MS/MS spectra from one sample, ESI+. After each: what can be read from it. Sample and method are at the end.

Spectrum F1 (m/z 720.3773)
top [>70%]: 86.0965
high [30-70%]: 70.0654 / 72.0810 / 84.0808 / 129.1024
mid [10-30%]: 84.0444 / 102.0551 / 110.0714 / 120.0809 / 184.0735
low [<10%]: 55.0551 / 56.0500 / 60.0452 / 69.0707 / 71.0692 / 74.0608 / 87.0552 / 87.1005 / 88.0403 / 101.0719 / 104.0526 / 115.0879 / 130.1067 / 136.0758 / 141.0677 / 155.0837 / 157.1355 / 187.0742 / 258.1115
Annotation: Small ions: 120.0809 C8H10N+, 102.0551 C4H8NO2+, 87.0552 C3H7N2O+, 86.0965 C5H12N+, 84.0808 C5H10N+, 84.0444 C4H6NO+, 74.0608 C3H8NO+, 72.0810 C4H10N+, 70.0654 C4H8N+, 60.0452 C2H6NO+, 56.0500 C3H6N+. Possible markers: 120.0809 (phenylalanine immonium), 84.0808 (lysine or pipecolate immonium), 84.0444 (glutamate or glutamine fragment). RT = 194 s

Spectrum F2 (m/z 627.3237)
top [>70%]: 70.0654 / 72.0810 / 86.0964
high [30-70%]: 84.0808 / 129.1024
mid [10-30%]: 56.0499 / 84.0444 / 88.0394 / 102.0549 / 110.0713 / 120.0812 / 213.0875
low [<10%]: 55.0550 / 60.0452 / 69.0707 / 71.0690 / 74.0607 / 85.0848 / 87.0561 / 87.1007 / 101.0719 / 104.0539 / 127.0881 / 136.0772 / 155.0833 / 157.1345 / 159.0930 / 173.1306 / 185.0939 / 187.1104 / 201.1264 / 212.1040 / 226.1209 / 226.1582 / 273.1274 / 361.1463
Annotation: Small ions: 120.0812 C8H10N+, 102.0549 C4H8NO2+, 88.0394 C3H6NO2+, 87.0561 C3H7N2O+, 86.0964 C5H12N+, 84.0808 C5H10N+, 84.0444 C4H6NO+, 72.0810 C4H10N+, 70.0654 C4H8N+, 69.0707 C5H9+, 60.0452 C2H6NO+, 56.0499 C3H6N+, 55.0550 C4H7+. Possible markers: 86.0964 (leucine or isoleucine immonium), 84.0808 (lysine or pipecolate immonium), 84.0444 (glutamate or glutamine fragment). RT = 176 s

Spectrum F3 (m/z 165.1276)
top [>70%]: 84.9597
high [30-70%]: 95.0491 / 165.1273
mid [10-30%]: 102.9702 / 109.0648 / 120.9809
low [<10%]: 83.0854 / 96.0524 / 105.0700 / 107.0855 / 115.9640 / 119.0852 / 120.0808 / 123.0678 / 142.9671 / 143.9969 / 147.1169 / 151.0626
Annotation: Ion formula probably C11H17O+. Much of the strong signal is not assigned to this ion. RT = 215 s

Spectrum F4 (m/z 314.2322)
top [>70%]: 85.0285 [C4H5O2+]
high [30-70%]: 314.2319 [precursor]
mid [10-30%]: 255.1625
low [<10%]: 60.0811 [C3H10N+] / 69.0706 / 86.0326 / 144.1028 / 153.1290 / 171.1402 / 227.1206 / 255.1114 / 269.1927 / 287.1425 / 297.1269
Annotation: Composition C17H32NO4+; not identified further. Likely class: Fatty Acyls. A better scan would help confirm this. RT = 235 s

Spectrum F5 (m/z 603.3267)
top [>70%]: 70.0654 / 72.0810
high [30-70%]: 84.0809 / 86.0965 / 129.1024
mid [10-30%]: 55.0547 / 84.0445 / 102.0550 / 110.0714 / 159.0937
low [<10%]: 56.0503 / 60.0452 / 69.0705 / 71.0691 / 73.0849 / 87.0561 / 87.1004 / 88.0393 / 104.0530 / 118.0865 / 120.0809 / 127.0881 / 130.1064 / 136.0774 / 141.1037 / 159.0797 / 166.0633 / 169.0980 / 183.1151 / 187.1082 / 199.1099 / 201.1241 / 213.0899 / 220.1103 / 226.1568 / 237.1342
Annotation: Small ions: 120.0809 C8H10N+, 118.0865 C5H12NO2+, 102.0550 C4H8NO2+, 88.0393 C3H6NO2+, 87.0561 C3H7N2O+, 86.0965 C5H12N+, 84.0809 C5H10N+, 84.0445 C4H6NO+, 72.0810 C4H10N+, 70.0654 C4H8N+, 56.0503 C3H6N+, 55.0547 C4H7+. Possible markers: 86.0965 (leucine or isoleucine immonium), 84.0809 (lysine or pipecolate immonium), 84.0445 (glutamate or glutamine fragment). RT = 173 s

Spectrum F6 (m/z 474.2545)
top [>70%]: 132.0115 [C4H6NO2S+] / 148.0426 [C5H10NO2S+]
mid [10-30%]: 71.0863 [C5H11+] / 72.0812 [C4H10N+] / 86.0965 [C5H12N+] / 102.0383 [C4H8NS+] / 131.0178 / 176.0401 / 438.2396
low [<10%]: 67.0550 [C5H7+] / 70.0658 [C4H8N+] / 74.0607 / 76.0225 [C2H6NS+] / 81.0704 [C6H9+] / 84.0450 [C4H6NO+] / 84.0814 [C5H10N+] / 86.0066 [C3H4NS+] / 99.0813 [C6H11O+] / 120.0814 / 129.1040 / 131.0866 [C10H11+] / 133.0157 / 145.1022 [C11H13+] / 147.1189 / 149.0471 / 161.0968 [C11H13O+] / 161.1346 / 175.1135 / 201.1312 / 203.1097 / 263.2047 [C14H31O2S+] / 291.1981 [C15H31O3S+] / 317.2150 [C17H33O3S+] / 388.2310 / 441.1417 / 456.2445 [C23H38NO6S+ loss of H2O]
Annotation: Ion C23H40NO7S+, likely [M+H]+ of C23H39NO7S; structure open. A better scan would help confirm this. RT = 197 s

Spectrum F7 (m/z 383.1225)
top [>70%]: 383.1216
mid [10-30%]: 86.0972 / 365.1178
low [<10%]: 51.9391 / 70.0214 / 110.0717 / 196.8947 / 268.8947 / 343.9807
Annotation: Composition C18H20N2NaO6+; not identified further. This ion alone may not settle the call. RT = 175 s

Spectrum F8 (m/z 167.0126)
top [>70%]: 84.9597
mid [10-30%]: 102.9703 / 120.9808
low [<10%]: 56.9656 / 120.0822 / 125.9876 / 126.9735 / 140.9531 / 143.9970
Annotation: Likely inorganic or metal-containing ion. RT = 217 s

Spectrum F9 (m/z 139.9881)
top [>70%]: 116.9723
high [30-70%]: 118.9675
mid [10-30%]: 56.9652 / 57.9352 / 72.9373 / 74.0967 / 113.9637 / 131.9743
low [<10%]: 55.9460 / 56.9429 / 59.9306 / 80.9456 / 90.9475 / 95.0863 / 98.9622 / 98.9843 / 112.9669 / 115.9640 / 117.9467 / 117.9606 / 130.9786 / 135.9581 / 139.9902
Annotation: Likely inorganic or metal-containing ion. RT = 218 s

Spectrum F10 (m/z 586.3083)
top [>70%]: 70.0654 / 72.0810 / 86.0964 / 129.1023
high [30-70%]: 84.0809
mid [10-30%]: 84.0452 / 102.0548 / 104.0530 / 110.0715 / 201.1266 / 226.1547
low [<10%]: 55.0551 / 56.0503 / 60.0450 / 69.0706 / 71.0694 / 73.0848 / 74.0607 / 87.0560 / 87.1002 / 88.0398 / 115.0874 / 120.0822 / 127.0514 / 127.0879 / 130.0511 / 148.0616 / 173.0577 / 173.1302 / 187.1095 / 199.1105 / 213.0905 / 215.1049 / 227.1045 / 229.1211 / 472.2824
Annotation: Small ions: 102.0548 C4H8NO2+, 88.0398 C3H6NO2+, 86.0964 C5H12N+, 84.0809 C5H10N+, 84.0452 C4H6NO+, 72.0810 C4H10N+, 70.0654 C4H8N+, 56.0503 C3H6N+. Possible markers: 86.0964 (leucine or isoleucine immonium), 84.0809 (lysine or pipecolate immonium), 84.0452 (glutamate or glutamine fragment). RT = 159 s

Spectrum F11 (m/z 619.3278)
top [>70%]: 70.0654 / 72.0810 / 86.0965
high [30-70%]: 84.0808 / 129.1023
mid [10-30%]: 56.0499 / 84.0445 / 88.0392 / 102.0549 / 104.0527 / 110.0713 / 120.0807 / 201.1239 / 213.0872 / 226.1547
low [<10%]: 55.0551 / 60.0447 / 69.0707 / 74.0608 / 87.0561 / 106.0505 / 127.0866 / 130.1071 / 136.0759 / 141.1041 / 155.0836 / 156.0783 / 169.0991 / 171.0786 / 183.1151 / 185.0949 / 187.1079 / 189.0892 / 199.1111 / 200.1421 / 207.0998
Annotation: Small ions: 120.0807 C8H10N+, 102.0549 C4H8NO2+, 88.0392 C3H6NO2+, 87.0561 C3H7N2O+, 86.0965 C5H12N+, 84.0808 C5H10N+, 84.0445 C4H6NO+, 74.0608 C3H8NO+, 72.0810 C4H10N+, 70.0654 C4H8N+, 69.0707 C5H9+, 60.0447 C2H6NO+, 56.0499 C3H6N+, 55.0551 C4H7+. Possible markers: 120.0807 (phenylalanine immonium), 86.0965 (leucine or isoleucine immonium), 84.0808 (lysine or pipecolate immonium). RT = 174 s

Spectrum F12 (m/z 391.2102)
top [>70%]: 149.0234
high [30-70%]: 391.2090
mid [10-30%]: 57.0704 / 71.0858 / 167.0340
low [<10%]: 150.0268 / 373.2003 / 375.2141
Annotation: Small ions: 71.0858 C5H11+, 57.0704 C4H9+. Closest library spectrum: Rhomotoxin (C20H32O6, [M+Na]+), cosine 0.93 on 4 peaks; too weak to name it. RT = 215 s

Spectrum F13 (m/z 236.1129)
top [>70%]: 159.0652 [C7H11O4+ loss of C2H7NO2]
mid [10-30%]: 57.0344 [C3H5O+] / 160.0706 / 196.0610 / 213.9256
low [<10%]: 55.9352 / 57.0707 [C4H9+] / 69.0707 / 101.0607 / 117.0555 / 117.0707 / 120.0818 / 177.0565 / 179.1083 / 192.1039
Annotation: [M+NH4]+ of C9H14O6, probably triacetin, CC(=O)OCC(COC(C)=O)OC(C)=O. RT = 155 s.
Structure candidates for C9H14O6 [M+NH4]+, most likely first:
- triacetin, CC(=O)OCC(COC(C)=O)OC(C)=O (73%)
- 1,1-diacetyloxypropan-2-yl acetate, CC(=O)OC(C)C(OC(C)=O)OC(C)=O (9%)
- 2,2-diacetyloxypropyl acetate, CC(=O)OCC(C)(OC(C)=O)OC(C)=O (4%)
- other (14%)

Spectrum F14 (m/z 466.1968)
top [>70%]: 466.1967 [precursor]
high [30-70%]: 406.1748 [C23H24N3O4+ loss of C2H4O2]
mid [10-30%]: 271.1113 [C20H15O+] / 285.1272 [C21H17O+] / 297.1271 [C22H17O+]
low [<10%]: 76.0223 / 95.0870 / 130.0510 [C5H8NO3+] / 179.0506 / 269.1281 [C16H17N2O2+] / 270.1033 [C18H12N3+] / 283.1151 [C12H17N3O5+•] / 286.1313 / 304.1205 [C19H16N2O2+•] / 343.1329 [C23H19O3+] / 407.1839 / 448.1923
Annotation: Ion C25H28N3O6+, likely [M+H]+ of C25H27N3O6; structure open. Likely class: Tetrapyrroles and derivatives. RT = 218 s.
Structure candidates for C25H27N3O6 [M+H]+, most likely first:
- Uroerythrin, C=CC1=C(C)C(=O)N=C1C=c1[nH]c(=Cc2[nH]c(O)c(C)c2CCC(=O)O)c(CCC(=O)O)c1C (33%)
- C=CC1=C(C)C(=Cc2[nH]c(C=C3NC(=O)C(C)=C3CCC(=O)O)c(CCC(=O)O)c2C)NC1=O (31%)
- other (36%)

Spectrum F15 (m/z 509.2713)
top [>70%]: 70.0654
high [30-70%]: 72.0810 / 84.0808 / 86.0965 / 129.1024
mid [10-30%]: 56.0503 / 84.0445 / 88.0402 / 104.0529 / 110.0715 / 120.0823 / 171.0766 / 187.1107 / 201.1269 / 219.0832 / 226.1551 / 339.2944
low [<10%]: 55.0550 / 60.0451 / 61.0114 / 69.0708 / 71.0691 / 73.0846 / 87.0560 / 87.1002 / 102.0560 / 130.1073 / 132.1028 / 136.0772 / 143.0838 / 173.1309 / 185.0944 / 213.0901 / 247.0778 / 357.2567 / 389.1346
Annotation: Small ions: 102.0560 C4H8NO2+, 88.0402 C3H6NO2+, 86.0965 C5H12N+, 84.0808 C5H10N+, 84.0445 C4H6NO+, 72.0810 C4H10N+, 70.0654 C4H8N+, 56.0503 C3H6N+. Possible markers: 86.0965 (leucine or isoleucine immonium), 84.0808 (lysine or pipecolate immonium), 70.0654 (proline immonium). RT = 163 s

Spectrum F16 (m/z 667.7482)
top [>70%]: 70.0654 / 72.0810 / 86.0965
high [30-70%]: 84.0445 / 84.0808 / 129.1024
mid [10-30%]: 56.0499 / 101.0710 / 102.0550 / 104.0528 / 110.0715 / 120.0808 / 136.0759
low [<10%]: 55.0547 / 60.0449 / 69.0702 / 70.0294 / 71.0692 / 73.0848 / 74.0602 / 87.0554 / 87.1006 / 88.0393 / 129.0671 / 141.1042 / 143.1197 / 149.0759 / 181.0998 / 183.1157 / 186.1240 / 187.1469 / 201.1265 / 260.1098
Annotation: Small ions: 120.0808 C8H10N+, 102.0550 C4H8NO2+, 101.0710 C4H9N2O+, 88.0393 C3H6NO2+, 87.0554 C3H7N2O+, 86.0965 C5H12N+, 84.0808 C5H10N+, 84.0445 C4H6NO+, 74.0602 C3H8NO+, 72.0810 C4H10N+, 70.0654 C4H8N+, 69.0702 C5H9+, 60.0449 C2H6NO+, 56.0499 C3H6N+, 55.0547 C4H7+. Possible markers: 120.0808 (phenylalanine immonium), 86.0965 (leucine or isoleucine immonium), 84.0808 (lysine or pipecolate immonium). RT = 186 s

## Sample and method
Source: Mus musculus
Mass spectrometer: Q-Exactive
Preparation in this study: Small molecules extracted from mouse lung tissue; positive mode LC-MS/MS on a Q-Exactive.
Treatment: air control
Material: lung tissue
Latitude and longitude as deposited: 32.84 N, 117.26 W
Medium: high-fat diet
Time: 8 weeks
Method: positive mode LC-MS/MS, Q-Exactive
Setting: On counter
Genotype: LDLR knockout
Title: Mouse Lung Tissue Extract
MassIVE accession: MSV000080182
